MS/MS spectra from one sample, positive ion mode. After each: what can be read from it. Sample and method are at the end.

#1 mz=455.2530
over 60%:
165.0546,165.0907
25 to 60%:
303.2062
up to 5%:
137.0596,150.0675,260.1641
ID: Candidate ion formulas, none certain: C26H35N2O5+, score 0.70. If C26H35N2O5+: fragment formulas: 303.2062 C18H27N2O2+, 260.1641 C16H22NO2+, 165.0907 C10H13O2+, 165.0546 C9H9O3+. Retention 211 s.

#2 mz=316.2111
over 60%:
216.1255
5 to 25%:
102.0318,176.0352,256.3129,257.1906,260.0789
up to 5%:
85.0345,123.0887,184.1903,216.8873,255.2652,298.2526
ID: Tentative composition C16H30NO5+. A better scan would help confirm this. Much of the strong signal is not assigned to this ion. Retention 187 s.

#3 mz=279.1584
over 60%:
149.0231 [C8H5O3+]
5 to 25%:
260.8615
up to 5%:
95.0849,261.2206
ID: Tentatively Dibutyl phthalate, CCCCOC(=O)c1ccccc1C(=O)OCCCC or a related isomer (C16H22O4, [M+H]+). Likely class: Benzene and substituted derivatives. (p = 0.51). Retention 203 s.
Candidates for C16H22O4 [M+H]+, with the chance of each: Dibutyl phthalate, CCCCOC(=O)c1ccccc1C(=O)OCCCC: 0.51 | Diisobutyl phthalate, CC(C)COC(=O)c1ccccc1C(=O)OCC(C)C: 0.07 | MEHP, CCCCC(CC)COC(=O)c1ccccc1C(=O)O: 0.05 | not listed: 0.37

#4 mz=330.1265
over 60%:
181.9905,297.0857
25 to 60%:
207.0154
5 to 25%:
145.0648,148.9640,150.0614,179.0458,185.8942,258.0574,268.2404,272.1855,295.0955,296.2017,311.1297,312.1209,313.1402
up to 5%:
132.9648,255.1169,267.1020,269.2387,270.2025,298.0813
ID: Ion formula C17H20N3O2S+; adduct and structure open. A better scan would help confirm this. Much of the strong signal is not assigned to this ion. Retention 188 s.

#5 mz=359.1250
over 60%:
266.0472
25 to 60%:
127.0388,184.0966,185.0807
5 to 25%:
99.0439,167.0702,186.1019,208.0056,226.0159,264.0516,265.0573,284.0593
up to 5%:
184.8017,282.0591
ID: Fragments with one fitting formula: 167.0702 C9H11O3+, 127.0388 C6H7O3+, 99.0439 C5H7O2+. Retention 175 s.

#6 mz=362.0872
over 60%:
265.0576
25 to 60%:
207.0100
5 to 25%:
282.1042,298.1255 [C12H21NNaO6+ (O2S lost)]
up to 5%:
149.9566,214.0060
ID: [M+Na]+ of C12H21NO8S; probably topiramate, CC1(C)OC2COC3(COS(N)(=O)=O)OC(C)(C)OC3C2O1 or a near isomer. Likely class: Dioxolopyrans. A better scan would help confirm this. (p = 0.83). Retention 174 s.
Candidates for C12H21NO8S [M+Na]+, with the chance of each: topiramate, CC1(C)OC2COC3(COS(N)(=O)=O)OC(C)(C)OC3C2O1: 0.83 | not listed: 0.17

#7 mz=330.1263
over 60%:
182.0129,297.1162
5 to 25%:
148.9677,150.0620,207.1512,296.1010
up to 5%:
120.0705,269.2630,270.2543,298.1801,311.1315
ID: Ion formula C17H20N3O2S+; adduct and structure open. A better scan would help confirm this. Retention 194 s.

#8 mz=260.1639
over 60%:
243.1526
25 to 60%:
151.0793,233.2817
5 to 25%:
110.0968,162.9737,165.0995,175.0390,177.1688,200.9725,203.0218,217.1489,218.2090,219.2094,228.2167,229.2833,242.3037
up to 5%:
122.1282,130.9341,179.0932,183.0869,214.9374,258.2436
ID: Ion formula C16H22NO2+; adduct and structure open. A better scan would help confirm this. Much of the strong signal is not assigned to this ion. Retention 205 s.

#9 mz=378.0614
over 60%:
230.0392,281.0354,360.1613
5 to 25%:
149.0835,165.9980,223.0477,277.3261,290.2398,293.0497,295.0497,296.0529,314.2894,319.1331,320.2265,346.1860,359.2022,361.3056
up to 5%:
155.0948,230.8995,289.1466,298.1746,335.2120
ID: Tentative composition C12H21KNO8S+. This ion alone may not settle the call. Retention 166 s.

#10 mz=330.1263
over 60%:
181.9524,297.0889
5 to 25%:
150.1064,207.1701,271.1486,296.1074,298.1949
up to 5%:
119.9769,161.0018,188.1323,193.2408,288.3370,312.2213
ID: Ion formula C17H20N3O2S+; adduct and structure open. A better scan would help confirm this. Much of the strong signal is not assigned to this ion. Retention 203 s.

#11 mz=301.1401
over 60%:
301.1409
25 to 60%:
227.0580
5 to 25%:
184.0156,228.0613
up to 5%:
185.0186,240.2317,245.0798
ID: Tentative composition C16H22NaO4+. A better scan would help confirm this. Retention 168 s.

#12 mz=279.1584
over 60%:
149.0231 [C8H5O3+]
5 to 25%:
260.8616
up to 5%:
95.0853,180.9036,261.2213
ID: Ion C16H23O4+, likely [M+H]+ of C16H22O4; structure open. (p = 0.87). Retention 194 s.
Candidates for C16H22O4 [M+H]+, with the chance of each: Dibutyl phthalate, CCCCOC(=O)c1ccccc1C(=O)OCCCC: 0.30 | MEHP, CCCCC(CC)COC(=O)c1ccccc1C(=O)O: 0.11 | Diisobutyl phthalate, CC(C)COC(=O)c1ccccc1C(=O)OCC(C)C: 0.10 | Octyl hydrogen phthalate, CCCCCCCCOC(=O)c1ccccc1C(=O)O: 0.06 | not listed: 0.43

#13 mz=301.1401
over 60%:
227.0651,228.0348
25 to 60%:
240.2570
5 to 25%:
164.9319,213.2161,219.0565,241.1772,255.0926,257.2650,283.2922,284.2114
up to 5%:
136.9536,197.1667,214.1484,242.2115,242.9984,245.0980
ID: Tentative composition C16H22NaO4+. A better scan would help confirm this. Much of the strong signal is not assigned to this ion. Retention 168 s.

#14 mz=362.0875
over 60%:
265.0739 [C10H17O6S+ (C2H4NNaO2 lost)]
25 to 60%:
207.0094
5 to 25%:
282.1642
up to 5%:
298.1711
ID: [M+Na]+ of C12H21NO8S; probably topiramate, CC1(C)OC2COC3(COS(N)(=O)=O)OC(C)(C)OC3C2O1 or a near isomer. Likely class: Dioxolopyrans. A better scan would help confirm this. (p = 0.87). Retention 165 s.
Candidates for C12H21NO8S [M+Na]+, with the chance of each: topiramate, CC1(C)OC2COC3(COS(N)(=O)=O)OC(C)(C)OC3C2O1: 0.87 | not listed: 0.13

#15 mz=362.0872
over 60%:
362.0886 [C12H21NNaO8S+ (precursor)]
25 to 60%:
207.0626 [C9H12NaO4+],265.1042 [C12H18NaO5+ (H3NO3S lost)],298.1545
5 to 25%:
149.0709,150.0913 [C9H12NO+],151.0991 [C9H13NO+•],168.1018 [C9H14NO2+],195.0222,214.0531 [C9H12NO3S+]
up to 5%:
99.0439,113.0595 [C6H9O2+],120.0806,127.0389,166.0858 [C9H12NO2+],185.0804 [C9H13O4+],282.1311 [C12H21NNaO5+ (SO3 lost)]
ID: [M+Na]+ of C12H21NO8S; probably topiramate, CC1(C)OC2COC3(COS(N)(=O)=O)OC(C)(C)OC3C2O1 or a near isomer. Likely class: Dioxolopyrans. This ion alone may not settle the call. (p = 0.84). Retention 173 s.

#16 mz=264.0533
over 60%:
264.0535 [C9H14NO6S+ (precursor)]
5 to 25%:
95.0488 [C6H7O+],124.0755 [C7H10NO+],126.0548 [C6H8NO2+],149.0596,167.0701 [C9H11O3+ (H3NO3S lost)],184.0967 [C9H14NO3+ (SO3 lost)],204.0324 [C7H10NO4S+ (C2H4O2 lost)],206.0117 [C6H8NO5S+ (C3H6O lost)],246.0429 [C9H12NO5S+ (H2O lost)]
up to 5%:
97.0281 [C5H5O2+],98.0597 [C5H8NO+],99.0438 [C5H7O2+],107.0490 [C7H7O+],121.0647 [C8H9O+],125.0596 [C7H9O2+],127.0389 [C6H7O3+],137.0597 [C8H9O2+],164.0011 [C4H6NO4S+],166.0863 [C9H12NO2+ (H2O4S lost)],176.0010 [C5H6NO4S+ (C4H8O2 lost)],234.0430 [C8H12NO5S+ (CH2O lost)]
ID: Tentative composition C9H14NO6S+. A better scan would help confirm this. (p = 0.72). Retention 172 s.

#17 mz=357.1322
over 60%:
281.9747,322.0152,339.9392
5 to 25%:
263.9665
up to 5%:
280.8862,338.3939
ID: Ion formula C12H25N2O8S+; adduct and structure open. A better scan would help confirm this. Much of the strong signal is not assigned to this ion. Retention 171 s.

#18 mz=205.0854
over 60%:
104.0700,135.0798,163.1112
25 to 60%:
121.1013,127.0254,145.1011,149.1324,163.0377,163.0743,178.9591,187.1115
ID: Tentative composition C12H13O3+. A better scan would help confirm this. Retention 214 s.

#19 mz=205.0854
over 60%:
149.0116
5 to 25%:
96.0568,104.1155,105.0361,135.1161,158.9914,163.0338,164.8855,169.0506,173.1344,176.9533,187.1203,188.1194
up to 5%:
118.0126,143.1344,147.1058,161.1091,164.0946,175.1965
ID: Tentative composition C12H13O3+. A better scan would help confirm this. Much of the strong signal is not assigned to this ion. Retention 201 s.

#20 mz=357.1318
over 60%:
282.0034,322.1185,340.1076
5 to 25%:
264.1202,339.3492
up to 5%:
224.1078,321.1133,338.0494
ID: Ion formula C12H25N2O8S+; adduct and structure open. A better scan would help confirm this. Retention 181 s.

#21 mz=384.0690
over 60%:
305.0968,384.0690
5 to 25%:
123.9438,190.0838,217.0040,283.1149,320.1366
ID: Unknown. Retention 174 s.

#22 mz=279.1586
over 60%:
149.0231 [C8H5O3+]
5 to 25%:
260.8630
up to 5%:
95.0847,180.9032
ID: Ion C16H23O4+, likely [M+H]+ of C16H22O4; structure open. Likely class: Benzene and substituted derivatives. (p = 0.87). Retention 186 s.
Candidates for C16H22O4 [M+H]+, with the chance of each: Dibutyl phthalate, CCCCOC(=O)c1ccccc1C(=O)OCCCC: 0.30 | MEHP, CCCCC(CC)COC(=O)c1ccccc1C(=O)O: 0.11 | Diisobutyl phthalate, CC(C)COC(=O)c1ccccc1C(=O)OCC(C)C: 0.10 | Octyl hydrogen phthalate, CCCCCCCCOC(=O)c1ccccc1C(=O)O: 0.06 | not listed: 0.43

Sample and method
Species: Homo sapiens
MS platform: LTQ Velos ETD
This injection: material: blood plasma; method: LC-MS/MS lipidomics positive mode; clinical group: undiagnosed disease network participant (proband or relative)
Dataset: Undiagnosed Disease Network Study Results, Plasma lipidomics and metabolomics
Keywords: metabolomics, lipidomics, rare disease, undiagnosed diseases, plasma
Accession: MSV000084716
